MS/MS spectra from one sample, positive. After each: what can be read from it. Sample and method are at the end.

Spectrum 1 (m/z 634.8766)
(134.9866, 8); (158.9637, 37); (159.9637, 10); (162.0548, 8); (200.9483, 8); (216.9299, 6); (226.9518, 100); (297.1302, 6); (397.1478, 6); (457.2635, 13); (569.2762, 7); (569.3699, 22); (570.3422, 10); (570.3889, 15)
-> Reads as inorganic or metal-containing ion. This scan alone may not settle the call. Retention 560 s.

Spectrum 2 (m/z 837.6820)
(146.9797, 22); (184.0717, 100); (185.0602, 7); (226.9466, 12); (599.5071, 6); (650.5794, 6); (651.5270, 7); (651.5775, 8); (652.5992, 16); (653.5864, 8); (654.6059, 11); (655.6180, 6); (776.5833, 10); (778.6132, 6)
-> Tentatively the lipid SM 44:4;O2 (C49H93N2O6P, [M+H]+). Retention 485 s.
Peak assignments: 184.0717 C5H15NO4P+ | 185.0602 C12H9O2+ | 650.5794 C37H81NO5P+ | 652.5992 C44H78NO2+ | 778.6132 C46H85NO6P+ loss of C3H9N

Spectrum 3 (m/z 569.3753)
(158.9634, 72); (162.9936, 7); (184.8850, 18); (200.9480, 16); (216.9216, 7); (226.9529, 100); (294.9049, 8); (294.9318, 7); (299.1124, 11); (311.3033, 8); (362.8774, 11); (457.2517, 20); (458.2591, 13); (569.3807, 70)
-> Tentative composition C33H54NaO6+. Another ion of the same compound would help confirm this. Some main peaks are unassigned, so the spectrum may be mixed. Retention 560 s.

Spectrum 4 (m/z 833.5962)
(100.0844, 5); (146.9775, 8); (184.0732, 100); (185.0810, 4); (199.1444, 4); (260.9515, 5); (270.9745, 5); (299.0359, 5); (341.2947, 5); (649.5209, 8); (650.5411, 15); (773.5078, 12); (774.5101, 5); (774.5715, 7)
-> Likely the lipid PC 36:3;O2 (C44H82NO10P, [M+NH4]+). Retention 425 s.
Peak assignments: 184.0732 C5H15NO4P+ | 185.0810 C9H13O4+ | 199.1444 C10H19N2O2+

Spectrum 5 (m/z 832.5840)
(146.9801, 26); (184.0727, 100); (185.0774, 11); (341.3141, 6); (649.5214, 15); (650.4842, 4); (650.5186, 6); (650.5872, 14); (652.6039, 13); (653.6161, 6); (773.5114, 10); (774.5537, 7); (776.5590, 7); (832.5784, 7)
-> Tentatively the lipid PC 40:7 (C48H82NO8P, [M+H]+). Retention 491 s.
Peak assignments: 184.0727 C5H15NO4P+ | 650.4842 C38H69NO5P+ | 652.6039 C44H78NO2+ | 773.5114 C45H74O8P+ loss of C3H9N | 776.5590 C45H79NO7P+ loss of C3H4O | 832.5784 precursor

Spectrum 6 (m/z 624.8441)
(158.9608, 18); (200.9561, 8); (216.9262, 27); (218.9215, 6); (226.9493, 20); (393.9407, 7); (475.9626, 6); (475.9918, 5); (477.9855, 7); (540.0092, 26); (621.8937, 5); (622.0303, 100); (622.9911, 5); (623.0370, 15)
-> Reads as inorganic or metal-containing ion. This scan alone may not settle the call. Retention 580 s.

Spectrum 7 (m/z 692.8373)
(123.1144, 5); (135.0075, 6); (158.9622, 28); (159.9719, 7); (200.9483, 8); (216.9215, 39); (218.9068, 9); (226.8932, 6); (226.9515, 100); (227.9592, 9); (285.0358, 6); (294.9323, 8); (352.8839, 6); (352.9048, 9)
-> Reads as inorganic or metal-containing ion. Retention 582 s.

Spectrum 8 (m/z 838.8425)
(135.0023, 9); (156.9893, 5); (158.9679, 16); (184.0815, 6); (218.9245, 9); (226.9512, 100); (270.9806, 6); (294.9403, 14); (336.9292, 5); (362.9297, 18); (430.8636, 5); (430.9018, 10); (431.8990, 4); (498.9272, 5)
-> Reads as salt cluster ion (C12H8O20F6Na11+). This scan alone may not settle the call. Retention 577 s.

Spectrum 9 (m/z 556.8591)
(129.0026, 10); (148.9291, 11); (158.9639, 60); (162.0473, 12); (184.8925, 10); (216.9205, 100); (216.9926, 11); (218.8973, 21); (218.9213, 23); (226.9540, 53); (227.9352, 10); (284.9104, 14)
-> Reads as inorganic or metal-containing ion. Retention 599 s.

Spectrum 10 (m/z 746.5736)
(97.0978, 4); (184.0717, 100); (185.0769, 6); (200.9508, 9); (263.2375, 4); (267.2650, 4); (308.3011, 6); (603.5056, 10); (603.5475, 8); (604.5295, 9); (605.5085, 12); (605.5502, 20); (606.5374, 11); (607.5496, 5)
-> Tentative composition C41H81NO8P+. Likely class: Glycerophospholipids. Retention 490 s.
Peak assignments: 184.0717 C5H15NO4P+ | 263.2375 C18H31O+ | 603.5475 C36H76O4P+ | 604.5295 C38H70NO4+ | 605.5502 C39H73O4+

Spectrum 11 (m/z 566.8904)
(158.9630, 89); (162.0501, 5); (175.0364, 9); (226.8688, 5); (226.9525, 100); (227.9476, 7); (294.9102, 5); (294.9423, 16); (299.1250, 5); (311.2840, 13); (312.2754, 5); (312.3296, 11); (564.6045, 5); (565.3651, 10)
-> Reads as salt cluster ion (C8O8F12Na5+). Retention 577 s.

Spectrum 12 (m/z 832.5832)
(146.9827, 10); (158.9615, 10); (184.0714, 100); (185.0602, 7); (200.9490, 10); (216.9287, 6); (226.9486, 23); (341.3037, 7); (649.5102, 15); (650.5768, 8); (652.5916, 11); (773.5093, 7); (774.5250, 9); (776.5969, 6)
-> Likely the lipid PC 40:7 (C48H82NO8P, [M+H]+). Retention 526 s.
Peak assignments: 146.9827 C4H4O4P+ | 184.0714 C5H15NO4P+ | 185.0602 C12H9O2+ | 341.3037 C21H41O3+ | 773.5093 C45H74O8P+ loss of C3H9N

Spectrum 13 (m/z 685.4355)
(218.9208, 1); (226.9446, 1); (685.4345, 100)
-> Ion formula C42H63NaO4P+; adduct and structure open. Another ion of the same compound would help confirm this. Retention 585 s.

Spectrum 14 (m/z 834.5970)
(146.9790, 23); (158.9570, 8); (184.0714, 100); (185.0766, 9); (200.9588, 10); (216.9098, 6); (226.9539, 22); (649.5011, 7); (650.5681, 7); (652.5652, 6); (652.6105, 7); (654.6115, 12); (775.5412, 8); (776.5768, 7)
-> Likely the lipid PC 40:6 (C48H84NO8P, [M+H]+). Retention 528 s.
Peak assignments: 184.0714 C5H15NO4P+

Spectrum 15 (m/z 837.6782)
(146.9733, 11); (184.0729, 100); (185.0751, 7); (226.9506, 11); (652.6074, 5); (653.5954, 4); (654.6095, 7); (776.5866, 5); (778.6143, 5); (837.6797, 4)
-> Likely formula C49H93N2O6P ([M+H]+, ion C49H94N2O6P+). Likely class: Sphingolipids. Retention 508 s.
Peak assignments: 184.0729 C5H15NO4P+ | 778.6143 C46H85NO6P+ loss of C3H9N | 837.6797 precursor

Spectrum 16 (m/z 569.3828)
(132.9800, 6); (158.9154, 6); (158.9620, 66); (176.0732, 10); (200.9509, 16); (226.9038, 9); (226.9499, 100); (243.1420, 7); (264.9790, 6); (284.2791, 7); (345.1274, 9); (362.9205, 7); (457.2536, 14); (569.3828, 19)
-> Tentative composition C33H54NaO6+. Another ion of the same compound would help confirm this. Some main peaks are unassigned, so the spectrum may be mixed. Retention 562 s.

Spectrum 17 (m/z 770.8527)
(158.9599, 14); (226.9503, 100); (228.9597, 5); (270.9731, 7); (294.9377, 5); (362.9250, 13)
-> Reads as salt cluster ion (C11H7O18F6Na10+). This scan alone may not settle the call. Retention 591 s.

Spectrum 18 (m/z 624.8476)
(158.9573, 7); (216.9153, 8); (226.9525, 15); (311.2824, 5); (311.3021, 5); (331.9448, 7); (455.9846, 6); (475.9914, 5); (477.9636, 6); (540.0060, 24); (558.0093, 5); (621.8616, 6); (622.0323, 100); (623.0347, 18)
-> Reads as inorganic or metal-containing ion. This scan alone may not settle the call. Retention 555 s.

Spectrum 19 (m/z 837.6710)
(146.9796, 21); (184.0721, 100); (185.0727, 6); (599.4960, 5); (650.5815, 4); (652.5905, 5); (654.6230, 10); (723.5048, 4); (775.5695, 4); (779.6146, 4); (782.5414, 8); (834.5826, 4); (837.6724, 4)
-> Tentative composition C47H95N2NaO6P+. This scan alone may not settle the call. Retention 454 s.

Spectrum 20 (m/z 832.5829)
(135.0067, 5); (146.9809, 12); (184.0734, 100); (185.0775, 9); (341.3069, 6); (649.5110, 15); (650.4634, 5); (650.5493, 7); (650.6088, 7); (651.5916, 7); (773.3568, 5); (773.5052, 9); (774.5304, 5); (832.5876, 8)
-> Likely the lipid PC 40:7 (C48H82NO8P, [M+H]+). Retention 457 s.
Peak assignments: 184.0734 C5H15NO4P+ | 651.5916 C41H79O5+ | 773.5052 C45H74O8P+ loss of C3H9N | 832.5876 precursor

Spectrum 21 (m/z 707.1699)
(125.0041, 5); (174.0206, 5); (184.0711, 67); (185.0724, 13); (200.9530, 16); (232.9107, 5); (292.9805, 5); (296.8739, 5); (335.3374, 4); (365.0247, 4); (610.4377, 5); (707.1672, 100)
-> Reads as siloxane background ion. This scan alone may not settle the call. Retention 511 s.

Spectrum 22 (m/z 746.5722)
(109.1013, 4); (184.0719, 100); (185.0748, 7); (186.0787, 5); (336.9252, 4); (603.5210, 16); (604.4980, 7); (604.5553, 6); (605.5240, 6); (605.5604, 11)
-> Tentative composition C41H81NO8P+. Likely class: Glycerophospholipids. Retention 450 s.
Peak assignments: 109.1013 C8H13+ | 184.0719 C5H15NO4P+ | 605.5240 C35H74O5P+ | 605.5604 C36H78O4P+

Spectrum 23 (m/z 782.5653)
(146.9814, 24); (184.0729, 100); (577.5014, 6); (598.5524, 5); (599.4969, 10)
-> Tentative composition C42H82NNaO8P+. Retention 439 s.
Peak assignments: 146.9814 C2H5NaO4P+

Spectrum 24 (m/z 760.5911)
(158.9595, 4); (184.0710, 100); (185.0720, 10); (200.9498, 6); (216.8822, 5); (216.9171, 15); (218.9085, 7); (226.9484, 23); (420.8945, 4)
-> Ion formula C42H83NO8P+; adduct and structure open. Likely class: Glycerophospholipids. This scan alone may not settle the call. Retention 551 s.

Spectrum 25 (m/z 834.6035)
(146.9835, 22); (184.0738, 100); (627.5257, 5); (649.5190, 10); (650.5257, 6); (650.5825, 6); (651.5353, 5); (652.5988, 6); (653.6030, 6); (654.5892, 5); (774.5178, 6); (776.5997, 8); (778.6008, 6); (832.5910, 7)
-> Likely the lipid PC 40:6 (C48H84NO8P, [M+H]+). Retention 503 s.
Peak assignments: 146.9835 C4H4O4P+ | 654.5892 C40H81NO3P+

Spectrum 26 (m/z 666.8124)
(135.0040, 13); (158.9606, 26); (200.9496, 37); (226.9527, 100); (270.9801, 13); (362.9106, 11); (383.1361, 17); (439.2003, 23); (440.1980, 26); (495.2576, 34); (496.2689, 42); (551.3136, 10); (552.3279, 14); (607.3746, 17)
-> Reads as inorganic or metal-containing ion. This scan alone may not settle the call. Retention 586 s.

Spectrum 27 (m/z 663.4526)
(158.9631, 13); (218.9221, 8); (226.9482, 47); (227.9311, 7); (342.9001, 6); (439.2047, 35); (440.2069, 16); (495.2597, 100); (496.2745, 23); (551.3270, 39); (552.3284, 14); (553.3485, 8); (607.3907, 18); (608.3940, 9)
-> Likely Tris(2,4-di-tert-butylphenyl)phosphate, CC(C)(C)c1ccc(OP(=O)(Oc2ccc(C(C)(C)C)cc2C(C)(C)C)Oc2ccc(C(C)(C)C)cc2C(C)(C)C)c(C(C)(C)C)c1 (C42H63O4P, [M+H]+). Some main peaks are unassigned, so the spectrum may be mixed. Retention 587 s.

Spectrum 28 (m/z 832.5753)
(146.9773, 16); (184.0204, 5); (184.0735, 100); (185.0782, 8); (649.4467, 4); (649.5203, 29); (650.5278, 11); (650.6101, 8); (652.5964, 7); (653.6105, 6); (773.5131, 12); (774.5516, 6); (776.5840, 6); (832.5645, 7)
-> Tentative composition C46H84NNaO8P+. Likely class: Glycerophospholipids. Retention 490 s.
Peak assignments: 184.0204 C5H7NNaO5+ | 773.5131 C43H75NaO8P+ loss of C3H9N | 776.5840 C44H84NNaO6P+ loss of C2O2

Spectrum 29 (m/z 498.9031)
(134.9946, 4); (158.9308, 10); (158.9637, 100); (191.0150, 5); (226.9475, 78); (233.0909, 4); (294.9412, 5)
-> Reads as inorganic or metal-containing ion. Retention 568 s.

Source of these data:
Mass spectrometer: maXis
Sample: run type: blank; method: positive mode LC-MS/MS, maXis
Study: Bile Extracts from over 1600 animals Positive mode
